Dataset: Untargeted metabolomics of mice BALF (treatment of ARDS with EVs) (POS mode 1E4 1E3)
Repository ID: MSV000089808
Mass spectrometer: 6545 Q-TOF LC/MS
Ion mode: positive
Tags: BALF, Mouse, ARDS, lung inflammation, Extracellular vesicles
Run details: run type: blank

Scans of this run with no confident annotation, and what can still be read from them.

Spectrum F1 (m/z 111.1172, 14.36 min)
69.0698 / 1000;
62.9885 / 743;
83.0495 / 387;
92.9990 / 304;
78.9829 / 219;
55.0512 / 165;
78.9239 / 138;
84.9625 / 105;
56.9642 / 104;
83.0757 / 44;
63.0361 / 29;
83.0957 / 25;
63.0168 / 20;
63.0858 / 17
The ion is C8H15+. This scan alone may not settle the call. Much of the strong signal is not assigned to this ion.

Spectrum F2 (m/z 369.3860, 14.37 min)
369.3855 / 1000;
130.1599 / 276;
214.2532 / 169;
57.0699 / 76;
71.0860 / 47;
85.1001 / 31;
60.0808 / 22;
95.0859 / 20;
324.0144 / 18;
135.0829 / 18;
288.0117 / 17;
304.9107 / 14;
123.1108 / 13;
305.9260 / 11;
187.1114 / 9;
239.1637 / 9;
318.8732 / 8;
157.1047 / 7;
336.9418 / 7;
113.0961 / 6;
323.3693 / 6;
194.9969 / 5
Tentatively 1-octyl-3-tetradecylurea, CCCCCCCCCCCCCCNC(=O)NCCCCCCCC or a related isomer (C23H48N2O, [M+H]+). Class: Organic carbonic acids and derivatives. Confidence 0.52.
Chance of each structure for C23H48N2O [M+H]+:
- 45% 1-octyl-3-tetradecylurea, CCCCCCCCCCCCCCNC(=O)NCCCCCCCC
- 55% other
Annotated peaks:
- 369.3855 precursor
- 214.2532 C14H32N+ loss of C9H17NO
- 130.1599 C8H20N+
- 95.0859 C7H11+
- 85.1001 C6H13+
- 71.0860 C5H11+
- 60.0808 C3H10N+
- 57.0699 C4H9+

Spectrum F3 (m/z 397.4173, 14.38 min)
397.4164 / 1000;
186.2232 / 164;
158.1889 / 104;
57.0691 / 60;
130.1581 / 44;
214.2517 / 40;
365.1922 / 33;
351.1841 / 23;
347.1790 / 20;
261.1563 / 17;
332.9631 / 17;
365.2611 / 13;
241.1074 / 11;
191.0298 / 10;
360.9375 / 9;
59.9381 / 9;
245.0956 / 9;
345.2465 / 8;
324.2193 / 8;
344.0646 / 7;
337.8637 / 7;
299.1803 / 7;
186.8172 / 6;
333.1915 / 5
Candidate ion formulas, none certain: C25H53N2O+ (45% of fragment height).

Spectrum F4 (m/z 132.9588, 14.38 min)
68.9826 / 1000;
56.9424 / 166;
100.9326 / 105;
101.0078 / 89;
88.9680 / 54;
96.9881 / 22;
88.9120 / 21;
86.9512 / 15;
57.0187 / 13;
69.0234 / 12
Reads as inorganic or metal-containing ion. Confidence 0.80.

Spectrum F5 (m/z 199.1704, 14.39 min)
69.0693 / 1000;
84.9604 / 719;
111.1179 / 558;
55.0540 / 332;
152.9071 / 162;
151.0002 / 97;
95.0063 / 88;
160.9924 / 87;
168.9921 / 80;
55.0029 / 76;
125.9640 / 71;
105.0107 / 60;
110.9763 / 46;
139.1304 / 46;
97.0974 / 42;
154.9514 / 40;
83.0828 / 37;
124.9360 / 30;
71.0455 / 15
Ion C12H23O2+, likely [M+H]+ of C12H22O2; structure open. This scan alone may not settle the call. Confidence 0.80.
Annotated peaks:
- 111.1179 C8H15+ loss of C4H8O2
- 69.0693 C5H9+ loss of C7H14O2
- 55.0540 C4H7+ loss of C8H16O2

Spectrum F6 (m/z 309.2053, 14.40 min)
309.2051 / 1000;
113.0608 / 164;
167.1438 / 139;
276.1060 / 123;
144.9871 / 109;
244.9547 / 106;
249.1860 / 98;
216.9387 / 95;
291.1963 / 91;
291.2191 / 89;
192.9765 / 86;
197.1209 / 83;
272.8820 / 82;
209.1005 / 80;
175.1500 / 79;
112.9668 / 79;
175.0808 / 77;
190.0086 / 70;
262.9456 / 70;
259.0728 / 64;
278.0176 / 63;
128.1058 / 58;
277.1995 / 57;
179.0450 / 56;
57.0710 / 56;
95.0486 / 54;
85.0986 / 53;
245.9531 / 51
No annotation.

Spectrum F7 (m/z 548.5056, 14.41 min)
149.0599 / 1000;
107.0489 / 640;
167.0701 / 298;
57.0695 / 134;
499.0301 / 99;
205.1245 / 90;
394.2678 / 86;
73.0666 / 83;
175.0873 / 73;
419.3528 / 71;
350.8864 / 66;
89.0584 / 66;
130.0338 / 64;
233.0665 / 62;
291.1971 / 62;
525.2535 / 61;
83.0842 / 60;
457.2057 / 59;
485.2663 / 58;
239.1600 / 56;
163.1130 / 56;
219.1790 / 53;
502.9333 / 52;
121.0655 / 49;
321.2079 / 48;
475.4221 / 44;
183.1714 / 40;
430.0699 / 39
Best ion formula, uncertain: C35H66NO3+. Confidence 0.58.
Chance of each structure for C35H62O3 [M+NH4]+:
- 30% Irganox 1076, CCCCCCCCCCCCCCCCCCOC(=O)CCc1cc(C(C)(C)C)c(O)c(C(C)(C)C)c1
- 5% CCCCCCCCC(CCC)CCCCCCOC(=O)CCc1cc(C(C)(C)C)c(O)c(C(C)(C)C)c1
- 65% other
Annotated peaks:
- 419.3528 C27H47O3+ loss of C8H19N
- 291.1971 C18H27O3+
- 167.0701 C9H11O3+
- 163.1130 C11H15O+
- 149.0599 C9H9O2+
- 121.0655 C8H9O+
- 107.0489 C7H7O+
- 83.0842 C6H11+
- 57.0695 C4H9+

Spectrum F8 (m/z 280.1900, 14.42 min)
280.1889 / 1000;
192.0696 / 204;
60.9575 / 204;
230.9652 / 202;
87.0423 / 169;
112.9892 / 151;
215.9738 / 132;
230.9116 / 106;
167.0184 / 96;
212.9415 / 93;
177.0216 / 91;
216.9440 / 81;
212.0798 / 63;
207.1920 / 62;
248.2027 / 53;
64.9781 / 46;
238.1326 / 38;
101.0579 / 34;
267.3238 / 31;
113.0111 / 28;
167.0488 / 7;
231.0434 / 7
The ion is C14H27NNaO3+. This ion alone may not settle the call.

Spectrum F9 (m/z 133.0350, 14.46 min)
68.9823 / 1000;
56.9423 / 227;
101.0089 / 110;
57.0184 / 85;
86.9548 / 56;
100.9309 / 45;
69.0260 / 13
Probably not a sample metabolite as such: magnesium adduct ion, MgC3H9O4+. Confidence 0.74.

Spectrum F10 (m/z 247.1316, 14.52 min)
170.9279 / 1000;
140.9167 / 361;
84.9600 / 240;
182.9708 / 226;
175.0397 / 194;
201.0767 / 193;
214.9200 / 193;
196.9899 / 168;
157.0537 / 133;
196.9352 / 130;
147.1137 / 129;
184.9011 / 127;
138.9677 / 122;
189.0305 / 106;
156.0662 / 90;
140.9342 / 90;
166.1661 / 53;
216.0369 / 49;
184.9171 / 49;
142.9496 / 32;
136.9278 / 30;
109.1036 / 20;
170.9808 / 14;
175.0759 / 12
Best ion formula, uncertain: C13H20NaO3+. This ion alone may not settle the call. Much of the strong signal is not assigned to this ion.

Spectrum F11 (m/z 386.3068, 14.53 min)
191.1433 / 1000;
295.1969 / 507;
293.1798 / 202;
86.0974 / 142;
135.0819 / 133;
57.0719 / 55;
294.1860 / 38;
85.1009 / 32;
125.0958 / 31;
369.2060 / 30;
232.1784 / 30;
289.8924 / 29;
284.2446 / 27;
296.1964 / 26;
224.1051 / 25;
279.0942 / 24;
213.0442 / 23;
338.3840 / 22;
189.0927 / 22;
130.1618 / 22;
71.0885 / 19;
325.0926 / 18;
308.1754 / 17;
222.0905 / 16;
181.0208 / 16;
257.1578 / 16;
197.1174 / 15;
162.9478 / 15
[M+NH4]+ of C25H36O2; best candidate, uncertain: 2,2'-Methylenebis(6-tert-butyl-4-ethylphenol), CCc1cc(Cc2cc(CC)cc(C(C)(C)C)c2O)c(O)c(C(C)(C)C)c1. This scan alone may not settle the call. Confidence 0.55.
Chance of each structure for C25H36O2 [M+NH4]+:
- 55% 2,2'-Methylenebis(6-tert-butyl-4-ethylphenol), CCc1cc(Cc2cc(CC)cc(C(C)(C)C)c2O)c(O)c(C(C)(C)C)c1
- 14% Cc1cc(C(C)(C)C)c(O)c(C)c1Cc1c(C)cc(C(C)(C)C)c(O)c1C
- 31% other
Annotated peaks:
- 191.1433 C13H19O+ loss of C12H21NO
- 135.0819 C9H11O+

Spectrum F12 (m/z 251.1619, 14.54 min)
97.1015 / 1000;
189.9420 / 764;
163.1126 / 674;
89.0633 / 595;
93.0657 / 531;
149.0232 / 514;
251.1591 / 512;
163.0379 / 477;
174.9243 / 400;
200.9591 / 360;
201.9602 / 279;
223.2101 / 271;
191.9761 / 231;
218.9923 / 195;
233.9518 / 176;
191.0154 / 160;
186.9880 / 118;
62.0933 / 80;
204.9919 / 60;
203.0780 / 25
Best ion formula, uncertain: C13H24NaO3+. This ion alone may not settle the call. Much of the strong signal is not assigned to this ion.

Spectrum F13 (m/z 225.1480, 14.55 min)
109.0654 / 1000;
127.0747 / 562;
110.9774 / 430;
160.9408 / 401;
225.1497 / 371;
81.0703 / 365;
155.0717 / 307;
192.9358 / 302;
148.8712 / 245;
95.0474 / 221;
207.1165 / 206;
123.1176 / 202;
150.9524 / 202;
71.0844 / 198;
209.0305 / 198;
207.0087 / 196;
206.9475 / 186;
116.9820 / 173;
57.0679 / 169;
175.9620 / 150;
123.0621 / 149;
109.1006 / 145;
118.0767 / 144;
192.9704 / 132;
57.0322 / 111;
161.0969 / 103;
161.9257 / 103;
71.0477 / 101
Best ion formula, uncertain: C13H21O3+. This scan alone may not settle the call.

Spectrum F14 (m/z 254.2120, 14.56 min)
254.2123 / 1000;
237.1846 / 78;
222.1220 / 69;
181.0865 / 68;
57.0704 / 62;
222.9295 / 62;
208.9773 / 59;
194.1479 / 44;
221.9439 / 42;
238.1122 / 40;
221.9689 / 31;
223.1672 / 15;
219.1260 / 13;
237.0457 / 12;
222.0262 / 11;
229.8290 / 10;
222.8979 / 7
Best ion formula, uncertain: C15H28NO2+.

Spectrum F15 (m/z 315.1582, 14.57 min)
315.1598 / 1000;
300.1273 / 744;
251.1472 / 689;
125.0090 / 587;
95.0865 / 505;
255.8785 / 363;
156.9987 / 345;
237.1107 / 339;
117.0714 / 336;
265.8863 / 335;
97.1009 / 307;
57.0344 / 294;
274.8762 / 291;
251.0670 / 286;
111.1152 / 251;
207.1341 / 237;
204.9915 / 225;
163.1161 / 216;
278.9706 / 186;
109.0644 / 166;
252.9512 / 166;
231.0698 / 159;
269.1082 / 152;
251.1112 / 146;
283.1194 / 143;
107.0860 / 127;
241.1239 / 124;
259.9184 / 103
Neutral losses: C6H6 to 237.1107.
